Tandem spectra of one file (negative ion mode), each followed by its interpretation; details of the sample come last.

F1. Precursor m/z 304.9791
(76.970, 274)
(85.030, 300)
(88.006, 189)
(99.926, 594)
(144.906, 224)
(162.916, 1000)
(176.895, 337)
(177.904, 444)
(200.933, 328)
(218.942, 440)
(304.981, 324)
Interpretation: Reads as inorganic or metal-containing ion. Observed at 1129 s. Collision energy 77.

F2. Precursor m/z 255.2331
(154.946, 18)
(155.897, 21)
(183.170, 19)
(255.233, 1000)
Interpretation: Composition C16H31O2-; not identified further. Observed at 1130 s. Collision energy 77.

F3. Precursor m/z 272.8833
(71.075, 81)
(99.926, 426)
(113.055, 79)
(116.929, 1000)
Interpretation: Reads as inorganic or metal-containing ion. Observed at 1130 s. Collision energy 77.

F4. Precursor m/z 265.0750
(59.014, 1000) C2H3O2-
(79.958, 83)
(85.029, 68) C4H5O2- (C6H12O4S lost)
(96.960, 341) HO4S- (C10H16O2 lost)
Interpretation: Best ion formula, uncertain: C10H17O6S-. A better scan would help confirm this. Observed at 1131 s. Collision energy 77.

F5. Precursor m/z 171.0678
(64.007, 344) C3N2-•
(65.015, 817) C3HN2- (C6H6N2 lost)
(93.921, 454)
(134.866, 432)
(171.068, 1000) C9H7N4- precursor
Interpretation: C9H7N4-; most likely C9H8N4 as [M-H]-. No structure assigned. The spectrum may be mixed. Observed at 1131 s. Collision energy 77.
Structure candidates for C9H8N4 [M-H]-, most likely first: 3-amino-5-methylcyclopent-2-ene-1,1,2-tricarbonitrile, CC1CC(N)=C(C#N)C1(C#N)C#N: 0.14; 1H-imidazol-2-yl(phenyl)diazene, c1ccc(N=Nc2ncc[nH]2)cc1: 0.05; C=C1CC(C)=NC(C#N)=C(C#N)N1: 0.04; not listed: 0.77

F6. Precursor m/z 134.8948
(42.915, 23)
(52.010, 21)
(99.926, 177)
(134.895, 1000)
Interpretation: Reads as inorganic or metal-containing ion. A better scan would help confirm this. The spectrum may be mixed. Observed at 1131 s. Collision energy 77.

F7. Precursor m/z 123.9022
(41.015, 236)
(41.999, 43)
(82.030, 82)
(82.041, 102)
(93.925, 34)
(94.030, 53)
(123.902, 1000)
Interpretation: No confident match or formula. Observed at 1131 s. Collision energy 77.

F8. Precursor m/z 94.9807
(41.999, 69)
(50.004, 34)
(60.934, 29)
(65.925, 25)
(68.014, 64)
(76.970, 1000) CHO2S- (H2O lost)
(82.969, 30)
(94.981, 357) CH3O3S- precursor
Interpretation: CH3O3S-; most likely CH4O3S as [M-H]-. No structure assigned. A better scan would help confirm this. Observed at 1131 s. Collision energy 77.
Structure candidates for CH4O3S [M-H]-, most likely first: Methanesulfonic acid, CS(=O)(=O)O: 0.29; C=S(=O)(O)O: 0.05; hydroxymethanesulfinic acid, O=S(O)CO: 0.03; not listed: 0.63

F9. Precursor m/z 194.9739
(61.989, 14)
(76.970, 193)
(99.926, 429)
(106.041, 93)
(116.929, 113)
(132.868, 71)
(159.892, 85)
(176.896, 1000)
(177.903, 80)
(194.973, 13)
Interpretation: Reads as inorganic or metal-containing ion. The spectrum may be mixed. Observed at 1131 s. Collision energy 77.

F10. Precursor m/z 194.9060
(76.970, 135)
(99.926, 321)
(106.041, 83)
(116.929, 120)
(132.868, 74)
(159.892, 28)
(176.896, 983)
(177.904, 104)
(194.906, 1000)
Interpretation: Reads as inorganic or metal-containing ion. Observed at 1132 s. Collision energy 77.

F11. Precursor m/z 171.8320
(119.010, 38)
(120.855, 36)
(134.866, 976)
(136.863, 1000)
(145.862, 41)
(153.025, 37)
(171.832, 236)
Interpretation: Reads as inorganic or metal-containing ion. A better scan would help confirm this. Observed at 1132 s. Collision energy 77.

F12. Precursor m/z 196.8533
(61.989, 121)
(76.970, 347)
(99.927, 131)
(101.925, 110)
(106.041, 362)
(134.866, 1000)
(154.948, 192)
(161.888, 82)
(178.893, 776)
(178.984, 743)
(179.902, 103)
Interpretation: Reads as inorganic or metal-containing ion. The spectrum may be mixed. Observed at 1132 s. Collision energy 77.

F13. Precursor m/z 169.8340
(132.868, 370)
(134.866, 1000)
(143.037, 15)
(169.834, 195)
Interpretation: Reads as inorganic or metal-containing ion. A better scan would help confirm this. Observed at 1132 s. Collision energy 77.

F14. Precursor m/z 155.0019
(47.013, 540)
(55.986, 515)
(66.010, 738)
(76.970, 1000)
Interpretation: Best ion formula, uncertain: C3H7O5S-. Observed at 1132 s. Collision energy 77.

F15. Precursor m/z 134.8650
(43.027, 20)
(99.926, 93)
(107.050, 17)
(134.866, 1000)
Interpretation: Reads as inorganic or metal-containing ion. A better scan would help confirm this. The spectrum may be mixed. Observed at 1133 s. Collision energy 77.

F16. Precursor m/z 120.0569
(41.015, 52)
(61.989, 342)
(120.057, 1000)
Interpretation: Composition C6H6N3-; not identified further. A better scan would help confirm this. Observed at 1133 s. Collision energy 77.

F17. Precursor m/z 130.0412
(65.015, 252) C3HN2- (C4H3N lost)
(125.838, 93)
(130.041, 1000) C7H4N3- precursor
Interpretation: C7H4N3-; most likely C7H5N3 as [M-H]-. No structure assigned. A better scan would help confirm this. Observed at 1133 s. Collision energy 77.
Structure candidates for C7H5N3 [M-H]-, most likely first: 2,5,8-triazabicyclo[5.3.0]deca-1,3,4,6,9-pentaene, C1=CN=c2cc[nH]c2=CN=1: 0.08; 3,4,8-triazabicyclo[5.3.0]deca-1(7),2,4,5,9-pentaene, C1=Cc2[nH]ccc2C=NN=1: 0.04; 1,4,9-triazabicyclo[5.3.0]deca-2,3,5,7,9-pentaene, C1=Cn2cncc2C=CN=1: 0.04; not listed: 0.84

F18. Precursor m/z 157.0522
(59.014, 1000)
(60.023, 200)
(65.015, 308) C3HN2- (C5H4N2 lost)
(91.030, 217) C5H3N2- (C3H2N2 lost)
(130.042, 710) C7H4N3- (HCN lost)
(157.053, 514) C8H5N4- precursor
Interpretation: Composition C8H5N4-; not identified further. The spectrum may be mixed. Observed at 1133 s. Collision energy 77.

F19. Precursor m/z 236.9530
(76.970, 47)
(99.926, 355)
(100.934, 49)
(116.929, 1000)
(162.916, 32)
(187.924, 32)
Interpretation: Reads as inorganic or metal-containing ion. A better scan would help confirm this. Observed at 1134 s. Collision energy 77.

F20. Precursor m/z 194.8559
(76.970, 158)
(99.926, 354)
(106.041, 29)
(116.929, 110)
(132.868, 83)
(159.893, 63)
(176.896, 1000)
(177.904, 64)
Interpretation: Reads as inorganic or metal-containing ion. The spectrum may be mixed. Observed at 1134 s. Collision energy 77.

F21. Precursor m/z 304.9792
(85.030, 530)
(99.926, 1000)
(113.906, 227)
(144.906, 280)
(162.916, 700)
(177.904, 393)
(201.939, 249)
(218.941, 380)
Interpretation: Reads as inorganic or metal-containing ion. Observed at 1134 s. Collision energy 77.

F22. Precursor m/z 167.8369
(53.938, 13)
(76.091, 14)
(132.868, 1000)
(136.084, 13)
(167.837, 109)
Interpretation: Reads as inorganic or metal-containing ion. Observed at 1134 s. Collision energy 77.

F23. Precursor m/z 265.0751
(59.014, 1000) C2H3O2-
(79.958, 70)
(96.960, 249) HO4S- (C10H16O2 lost)
Interpretation: Best ion formula, uncertain: C10H17O6S-. A better scan would help confirm this. Observed at 1134 s. Collision energy 77.

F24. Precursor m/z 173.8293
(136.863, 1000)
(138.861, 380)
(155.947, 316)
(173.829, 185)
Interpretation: Reads as inorganic or metal-containing ion. The spectrum may be mixed. Observed at 1134 s. Collision energy 77.

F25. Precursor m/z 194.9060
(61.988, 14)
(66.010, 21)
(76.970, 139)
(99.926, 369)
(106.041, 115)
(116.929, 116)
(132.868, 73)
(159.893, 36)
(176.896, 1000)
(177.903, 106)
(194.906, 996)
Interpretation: Reads as inorganic or metal-containing ion. Observed at 1135 s. Collision energy 77.

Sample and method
Organism: Escherichia coli
MS platform: Thermo Orbitrap Exploris 240
Material: bacterial cell pellet
Time: 0 h
Dose: 4x MIC
Strain: clinical isolate
Data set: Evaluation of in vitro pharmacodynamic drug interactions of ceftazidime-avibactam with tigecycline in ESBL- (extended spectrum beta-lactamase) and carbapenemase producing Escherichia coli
